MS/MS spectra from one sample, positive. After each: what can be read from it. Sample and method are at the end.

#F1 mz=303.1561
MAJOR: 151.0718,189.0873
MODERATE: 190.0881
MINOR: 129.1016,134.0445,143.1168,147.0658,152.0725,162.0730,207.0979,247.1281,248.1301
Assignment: Ion C14H19N6O2+, likely [M+H]+ of C14H18N6O2; structure open. Class: Nucleoside and nucleotide analogues. (p = 0.80). Observed at 126 s.
Annotated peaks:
  m/z 134.0445 C5H4N5+
  m/z 189.0873 C8H9N6+
  m/z 207.0979 C8H11N6O+ (loss of C6H8O)
  m/z 247.1281 C11H15N6O+ (loss of C3H4O)

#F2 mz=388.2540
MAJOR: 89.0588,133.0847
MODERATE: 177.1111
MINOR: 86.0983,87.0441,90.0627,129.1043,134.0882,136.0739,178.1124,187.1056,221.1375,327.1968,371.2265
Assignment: [M+NH4]+ of C16H34O9, probably Octaethylene glycol, OCCOCCOCCOCCOCCOCCOCCOCCO. Class: Organooxygen compounds. (p = 0.88). Observed at 166 s.
Annotated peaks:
  m/z 87.0441 C4H7O2+
  m/z 89.0588 C4H9O2+ (*CCOCCO)
  m/z 133.0847 C6H13O3+ (*CCOCCOCCO)
  m/z 177.1111 C8H17O4+ (*CCOCCOCCOCCO)
  m/z 371.2265 C16H35O9+ (loss of NH3)
Structure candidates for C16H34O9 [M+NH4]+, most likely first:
  Octaethylene glycol, OCCOCCOCCOCCOCCOCCOCCOCCO (0.88)
  something else (0.12)

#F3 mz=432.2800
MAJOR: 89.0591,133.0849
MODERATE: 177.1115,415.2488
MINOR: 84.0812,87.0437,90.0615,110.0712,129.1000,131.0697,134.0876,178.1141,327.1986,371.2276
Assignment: [M+NH4]+ of C18H38O10, probably Nonaethylene glycol, OCCOCCOCCOCCOCCOCCOCCOCCOCCO. (p = 0.87). Observed at 176 s.
Annotated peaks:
  m/z 89.0591 C4H9O2+ (*CCOCCO)
  m/z 131.0697 C6H11O3+
  m/z 133.0849 C6H13O3+ (*CCOCCOCCO)
  m/z 177.1115 C8H17O4+ (*CCOCCOCCOCCO)
Structure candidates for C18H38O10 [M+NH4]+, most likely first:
  Nonaethylene glycol, OCCOCCOCCOCCOCCOCCOCCOCCOCCO (0.87)
  something else (0.13)

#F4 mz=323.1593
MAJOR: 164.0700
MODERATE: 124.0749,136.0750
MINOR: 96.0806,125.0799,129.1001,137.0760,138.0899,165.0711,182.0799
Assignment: Tentative composition C16H23N2O5+. (p = 0.51). Observed at 187 s.
Annotated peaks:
  m/z 124.0749 C7H10NO+
  m/z 136.0750 C8H10NO+
  m/z 164.0700 C9H10NO2+
  m/z 182.0799 C9H12NO3+

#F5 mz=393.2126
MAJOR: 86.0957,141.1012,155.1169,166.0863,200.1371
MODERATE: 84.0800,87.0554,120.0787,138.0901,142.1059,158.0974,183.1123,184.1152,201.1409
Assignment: Composition C19H29N4O5+; not identified further. Class: Polypeptides. This scan alone may not settle the call. (p = 0.97). Observed at 194 s.
Annotated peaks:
  m/z 84.0800 C5H10N+
  m/z 86.0957 C5H12N+
  m/z 87.0554 C3H7N2O+
  m/z 138.0901 C8H12NO+
  m/z 141.1012 C7H13N2O+
  m/z 155.1169 C8H15N2O+
  m/z 166.0863 C9H12NO2+
  m/z 183.1123 C9H15N2O2+

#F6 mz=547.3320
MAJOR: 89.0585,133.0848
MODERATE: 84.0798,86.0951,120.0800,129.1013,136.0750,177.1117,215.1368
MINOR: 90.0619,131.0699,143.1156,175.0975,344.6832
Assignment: By mass alone: 136.0750 C8H10NO+, 131.0699 C6H11O3+, 120.0800 C8H10N+, 89.0585 C4H9O2+, 84.0798 C5H10N+. Observed at 197 s.

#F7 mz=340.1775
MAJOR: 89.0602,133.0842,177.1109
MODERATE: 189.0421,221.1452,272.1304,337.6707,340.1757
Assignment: Tentative composition C14H30NO6S+. This scan alone may not settle the call. (p = 0.71). Observed at 206 s.
Annotated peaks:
  m/z 89.0602 C4H9O2+
  m/z 133.0842 C6H13O3+
  m/z 177.1109 C8H17O4+
  m/z 272.1304 C13H22NO3S+ (loss of CH8O3)
  m/z 340.1757 C14H30NO6S+ (precursor)

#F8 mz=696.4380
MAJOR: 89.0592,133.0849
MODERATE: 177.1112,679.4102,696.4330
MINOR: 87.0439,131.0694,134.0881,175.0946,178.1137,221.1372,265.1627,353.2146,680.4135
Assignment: [M+NH4]+ of C30H62O16, probably HO-PEG15-OH, OCCOCCOCCOCCOCCOCCOCCOCCOCCOCCOCCOCCOCCOCCOCCO. Class: Organooxygen compounds. (p = 0.76). Observed at 211 s.
Annotated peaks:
  m/z 87.0439 C4H7O2+
  m/z 89.0592 C4H9O2+ (*CCOCCO)
  m/z 131.0694 C6H11O3+
  m/z 133.0849 C6H13O3+ (*CCOCCOCCO)
  m/z 175.0946 C8H15O4+
  m/z 177.1112 C8H17O4+ (*CCOCCOCCOCCO)
  m/z 221.1372 C10H21O5+ (*CCOCCOCCOCCOCCO)
  m/z 265.1627 C12H25O6+ (*CCOCCOCCOCCOCCOCCO)
  m/z 353.2146 C16H33O8+ (*CCOCCOCCOCCOCCOCCOCCOCCO)
  m/z 679.4102 C30H63O16+ (loss of NH3)
  m/z 696.4330 C30H66NO16+ (precursor)
Structure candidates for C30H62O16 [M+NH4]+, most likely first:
  HO-PEG15-OH, OCCOCCOCCOCCOCCOCCOCCOCCOCCOCCOCCOCCOCCOCCOCCO (0.76)
  something else (0.24)

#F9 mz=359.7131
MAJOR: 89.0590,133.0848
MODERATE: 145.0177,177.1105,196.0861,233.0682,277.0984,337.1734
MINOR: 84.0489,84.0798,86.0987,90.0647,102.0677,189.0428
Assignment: By mass alone: 89.0590 C4H9O2+, 84.0798 C5H10N+. Observed at 211 s.

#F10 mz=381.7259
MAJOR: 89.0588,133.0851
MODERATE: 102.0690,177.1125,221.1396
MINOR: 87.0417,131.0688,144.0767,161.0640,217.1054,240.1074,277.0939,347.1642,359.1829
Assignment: By mass alone: 133.0851 C6H13O3+, 89.0588 C4H9O2+. Observed at 215 s.

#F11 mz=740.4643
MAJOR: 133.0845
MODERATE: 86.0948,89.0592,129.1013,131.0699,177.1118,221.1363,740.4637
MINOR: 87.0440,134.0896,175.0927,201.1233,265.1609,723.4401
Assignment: [M+NH4]+ of C32H66O17; best candidate, uncertain: HO-PEG16-OH, OCCOCCOCCOCCOCCOCCOCCOCCOCCOCCOCCOCCOCCOCCOCCOCCO. Class: Organooxygen compounds. (p = 0.58). Observed at 216 s.
Annotated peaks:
  m/z 87.0440 C4H7O2+
  m/z 89.0592 C4H9O2+
  m/z 131.0699 C6H11O3+
  m/z 133.0845 C6H13O3+
  m/z 177.1118 C8H17O4+
  m/z 221.1363 C10H21O5+
  m/z 740.4637 C32H70NO17+ (precursor)
Structure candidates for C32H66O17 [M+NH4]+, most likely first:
  HO-PEG16-OH, OCCOCCOCCOCCOCCOCCOCCOCCOCCOCCOCCOCCOCCOCCOCCOCCO (0.58)
  something else (0.42)

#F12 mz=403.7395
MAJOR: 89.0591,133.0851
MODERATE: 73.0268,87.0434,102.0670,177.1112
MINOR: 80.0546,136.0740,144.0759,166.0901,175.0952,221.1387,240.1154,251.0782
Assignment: By mass alone: 144.0759 C5H10N3O2+, 133.0851 C6H13O3+, 89.0591 C4H9O2+, 87.0434 C4H7O2+. Observed at 219 s.

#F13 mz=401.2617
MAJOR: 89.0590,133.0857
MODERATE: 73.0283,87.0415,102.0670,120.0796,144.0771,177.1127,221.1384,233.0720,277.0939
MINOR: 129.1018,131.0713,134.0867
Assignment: By mass alone: 133.0857 C6H13O3+, 129.1018 C6H13N2O+, 120.0796 C8H10N+, 89.0590 C4H9O2+, 73.0283 C3H5O2+. Observed at 219 s.

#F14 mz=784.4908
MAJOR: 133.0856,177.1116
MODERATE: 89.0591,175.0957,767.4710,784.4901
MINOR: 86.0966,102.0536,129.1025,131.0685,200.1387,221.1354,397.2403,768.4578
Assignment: [M+NH4]+ of C34H70O18, probably HO-PEG17-OH, OCCOCCOCCOCCOCCOCCOCCOCCOCCOCCOCCOCCOCCOCCOCCOCCOCCO. Class: Organooxygen compounds. (p = 0.78). Observed at 220 s.
Annotated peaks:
  m/z 89.0591 C4H9O2+ (*CCOCCO)
  m/z 133.0856 C6H13O3+ (*CCOCCOCCO)
  m/z 175.0957 C8H15O4+
  m/z 177.1116 C8H17O4+ (*CCOCCOCCOCCO)
  m/z 397.2403 C18H37O9+ (*CCOCCOCCOCCOCCOCCOCCOCCOCCO)
  m/z 768.4578 C33H70NO18+ (loss of CH4)
  m/z 784.4901 C34H74NO18+ (precursor)
Structure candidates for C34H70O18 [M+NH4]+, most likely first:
  HO-PEG17-OH, OCCOCCOCCOCCOCCOCCOCCOCCOCCOCCOCCOCCOCCOCCOCCOCCOCCO (0.78)
  something else (0.22)

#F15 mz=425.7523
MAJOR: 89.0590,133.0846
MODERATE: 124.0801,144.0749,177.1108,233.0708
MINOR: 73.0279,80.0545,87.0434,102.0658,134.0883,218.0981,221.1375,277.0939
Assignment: By mass alone: 89.0590 C4H9O2+, 87.0434 C4H7O2+, 73.0279 C3H5O2+. Observed at 222 s.

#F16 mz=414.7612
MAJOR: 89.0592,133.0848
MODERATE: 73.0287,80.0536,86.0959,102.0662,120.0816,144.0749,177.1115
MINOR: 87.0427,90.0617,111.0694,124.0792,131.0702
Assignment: By mass alone: 89.0592 C4H9O2+, 86.0959 C5H12N+, 73.0287 C3H5O2+. Observed at 222 s.

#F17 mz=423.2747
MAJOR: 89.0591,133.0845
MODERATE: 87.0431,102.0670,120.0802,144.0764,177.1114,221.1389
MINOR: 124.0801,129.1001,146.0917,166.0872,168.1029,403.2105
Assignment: By mass alone: 120.0802 C8H10N+, 89.0591 C4H9O2+, 87.0431 C4H7O2+. Observed at 223 s.

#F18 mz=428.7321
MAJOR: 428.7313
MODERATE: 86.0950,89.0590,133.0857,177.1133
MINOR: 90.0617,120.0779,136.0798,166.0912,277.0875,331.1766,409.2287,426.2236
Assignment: By mass alone: 133.0857 C6H13O3+, 89.0590 C4H9O2+. Observed at 223 s.

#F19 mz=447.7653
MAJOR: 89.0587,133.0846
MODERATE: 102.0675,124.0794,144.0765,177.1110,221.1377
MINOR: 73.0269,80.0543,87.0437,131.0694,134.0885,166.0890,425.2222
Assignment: By mass alone: 89.0587 C4H9O2+, 87.0437 C4H7O2+. Observed at 225 s.

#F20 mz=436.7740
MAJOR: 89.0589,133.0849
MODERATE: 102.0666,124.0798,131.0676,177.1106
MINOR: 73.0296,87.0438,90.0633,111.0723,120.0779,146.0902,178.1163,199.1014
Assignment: By mass alone: 89.0589 C4H9O2+, 87.0438 C4H7O2+. Observed at 226 s.

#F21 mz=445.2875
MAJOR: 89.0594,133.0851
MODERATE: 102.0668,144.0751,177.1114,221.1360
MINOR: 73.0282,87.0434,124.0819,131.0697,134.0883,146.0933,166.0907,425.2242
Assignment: By mass alone: 144.0751 C5H10N3O2+, 131.0697 C6H11O3+, 89.0594 C4H9O2+, 87.0434 C4H7O2+, 73.0282 C3H5O2+. Observed at 226 s.

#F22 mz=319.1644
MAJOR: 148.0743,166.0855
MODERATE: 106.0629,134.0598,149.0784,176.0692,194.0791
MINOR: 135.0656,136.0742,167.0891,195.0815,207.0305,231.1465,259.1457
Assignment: Ion C17H23N2O4+, likely [M+H]+ of C17H22N2O4; structure open. (p = 0.88). Observed at 226 s.
Annotated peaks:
  m/z 134.0598 C8H8NO+
  m/z 136.0742 C8H10NO+
  m/z 148.0743 C9H10NO+
  m/z 166.0855 C9H12NO2+
  m/z 176.0692 C10H10NO2+
  m/z 194.0791 C10H12NO3+

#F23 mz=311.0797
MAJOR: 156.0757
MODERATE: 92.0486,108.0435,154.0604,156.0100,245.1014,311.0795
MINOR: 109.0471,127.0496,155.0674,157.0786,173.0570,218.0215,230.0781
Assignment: [M+H]+ of C12H14N4O4S, probably Sulfadimethoxine, COc1cc(NS(=O)(=O)c2ccc(N)cc2)nc(OC)n1. (p = 0.79). Observed at 227 s.
Annotated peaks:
  m/z 92.0486 C6H6N+ (*c1ccc(N)cc1)
  m/z 108.0435 C6H6NO+
  m/z 127.0496 C5H7N2O2+
  m/z 154.0604 C6H8N3O2+ (*Nc1cc(OC)nc(OC)n1)
  m/z 156.0100 C6H6NO2S+ (*S(=O)(=O)c1ccc(N)cc1)
  m/z 156.0757 C6H10N3O2+ (*Nc1cc(OC)nc(OC)n1)
  m/z 218.0215 C6H8N3O4S+ (*S(=O)(=O)Nc1cc(OC)nc(OC)n1)
  m/z 245.1014 C12H13N4O2+ (loss of H2O2S)
  m/z 311.0795 C12H15N4O4S+ (precursor)
Structure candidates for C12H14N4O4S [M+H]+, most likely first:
  Sulfadimethoxine, COc1cc(NS(=O)(=O)c2ccc(N)cc2)nc(OC)n1 (0.79)
  sulphamoprine, COc1cc(OC)nc(NS(=O)(=O)c2ccc(N)cc2)n1 (0.09)
  Sulfadoxine, COc1ncnc(NS(=O)(=O)c2ccc(N)cc2)c1OC (0.05)
  something else (0.07)

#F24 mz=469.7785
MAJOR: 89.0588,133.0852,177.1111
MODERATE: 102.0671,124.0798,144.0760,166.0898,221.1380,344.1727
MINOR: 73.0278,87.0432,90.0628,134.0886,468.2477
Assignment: By mass alone: 144.0760 C5H10N3O2+, 133.0852 C6H13O3+, 89.0588 C4H9O2+, 87.0432 C4H7O2+, 73.0278 C3H5O2+. Observed at 229 s.

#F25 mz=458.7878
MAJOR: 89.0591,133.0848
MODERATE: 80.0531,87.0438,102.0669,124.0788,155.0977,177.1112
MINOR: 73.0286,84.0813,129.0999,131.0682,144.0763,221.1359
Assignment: By mass alone: 89.0591 C4H9O2+, 87.0438 C4H7O2+, 73.0286 C3H5O2+. Observed at 229 s.

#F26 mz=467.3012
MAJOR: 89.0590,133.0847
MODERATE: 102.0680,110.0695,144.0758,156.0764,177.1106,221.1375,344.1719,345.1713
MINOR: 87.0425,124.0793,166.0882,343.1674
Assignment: By mass alone: 144.0758 C5H10N3O2+, 89.0590 C4H9O2+. Observed at 229 s.

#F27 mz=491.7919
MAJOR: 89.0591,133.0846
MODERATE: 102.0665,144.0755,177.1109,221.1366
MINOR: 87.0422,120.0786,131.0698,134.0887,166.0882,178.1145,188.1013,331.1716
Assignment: By mass alone: 144.0755 C5H10N3O2+, 131.0698 C6H11O3+, 89.0591 C4H9O2+. Observed at 232 s.

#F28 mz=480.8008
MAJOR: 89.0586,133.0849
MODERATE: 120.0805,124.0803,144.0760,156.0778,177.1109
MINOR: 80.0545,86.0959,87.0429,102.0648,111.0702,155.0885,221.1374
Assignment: By mass alone: 144.0760 C5H10N3O2+, 120.0805 C8H10N+, 102.0648 C3H8N3O+, 89.0586 C4H9O2+, 87.0429 C4H7O2+, 86.0959 C5H12N+. Observed at 232 s.

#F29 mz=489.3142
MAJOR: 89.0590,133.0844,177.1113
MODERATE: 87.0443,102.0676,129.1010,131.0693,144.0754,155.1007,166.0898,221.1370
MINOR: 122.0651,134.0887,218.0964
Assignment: By mass alone: 144.0754 C5H10N3O2+, 89.0590 C4H9O2+, 87.0443 C4H7O2+. Observed at 232 s.

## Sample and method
Organism: Homo sapiens
MS platform: maXis
Preparation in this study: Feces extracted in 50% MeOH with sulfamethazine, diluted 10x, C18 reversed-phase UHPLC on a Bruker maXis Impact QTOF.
Method: C18 RP-UHPLC, Bruker maXis Impact
Treatment: no buffer
Material: feces
Clinical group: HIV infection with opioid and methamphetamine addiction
Extract: 50% methanol
Dataset: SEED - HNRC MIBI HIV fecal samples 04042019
